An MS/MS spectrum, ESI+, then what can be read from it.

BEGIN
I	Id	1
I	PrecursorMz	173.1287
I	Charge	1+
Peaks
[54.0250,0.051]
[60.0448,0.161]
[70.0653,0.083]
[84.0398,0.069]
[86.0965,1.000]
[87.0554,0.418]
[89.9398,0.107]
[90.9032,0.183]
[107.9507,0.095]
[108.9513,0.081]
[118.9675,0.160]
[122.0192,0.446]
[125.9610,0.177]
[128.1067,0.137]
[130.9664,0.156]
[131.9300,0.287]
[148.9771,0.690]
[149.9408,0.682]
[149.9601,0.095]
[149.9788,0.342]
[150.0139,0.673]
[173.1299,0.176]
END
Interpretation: Tentative composition C8H17N2O2+. Much of the strong signal is not assigned to this ion. It comes off at 186 s.

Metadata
Organism: Mus musculus
MS platform: Q Exactive
Preparation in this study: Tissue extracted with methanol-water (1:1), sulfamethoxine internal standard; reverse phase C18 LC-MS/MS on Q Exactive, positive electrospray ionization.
Extract: methanol-water (1:1)
Material: kidney
Method: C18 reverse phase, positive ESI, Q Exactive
Sex: female
Study: ABX 3D Mouse Plates 17-21
